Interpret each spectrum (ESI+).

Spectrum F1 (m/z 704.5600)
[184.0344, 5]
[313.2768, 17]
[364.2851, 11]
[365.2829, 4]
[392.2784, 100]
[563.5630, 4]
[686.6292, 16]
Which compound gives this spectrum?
The ion is C39H79NO7P+. This scan alone may not settle the call. It comes off at 61.5 min.

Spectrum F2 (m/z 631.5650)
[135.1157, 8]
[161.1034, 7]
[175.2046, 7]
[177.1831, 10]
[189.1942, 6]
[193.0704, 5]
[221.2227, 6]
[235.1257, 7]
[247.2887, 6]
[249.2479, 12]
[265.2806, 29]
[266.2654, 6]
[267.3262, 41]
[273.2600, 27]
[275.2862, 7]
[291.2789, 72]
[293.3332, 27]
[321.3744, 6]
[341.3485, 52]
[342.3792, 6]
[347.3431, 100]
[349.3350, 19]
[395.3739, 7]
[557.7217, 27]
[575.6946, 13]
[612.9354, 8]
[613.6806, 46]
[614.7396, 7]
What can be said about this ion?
The ion is C41H75O4+. This scan alone may not settle the call. It comes off at 61.5 min.

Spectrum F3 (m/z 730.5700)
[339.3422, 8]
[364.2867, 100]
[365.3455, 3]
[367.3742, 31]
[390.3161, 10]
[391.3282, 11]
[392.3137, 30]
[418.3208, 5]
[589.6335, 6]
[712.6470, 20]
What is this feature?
The ion is C41H81NO7P+. This scan alone may not settle the call. It comes off at 61.4 min.
Annotated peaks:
  m/z 364.2867 C22H38NO3+
  m/z 390.3161 C28H40N+

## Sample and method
Organism or sample type: Homo sapiens
Acquired on: LTQ Orbitrap Velos
Sample metadata: method: lipidomics, positive mode, LC-MS/MS, LTQ Orbitrap Velos; time: 48 h; treatment: icMERS-CoV infection; extract: MPLEx chloroform/methanol, lipid phase; material: primary human airway epithelial cells
Project: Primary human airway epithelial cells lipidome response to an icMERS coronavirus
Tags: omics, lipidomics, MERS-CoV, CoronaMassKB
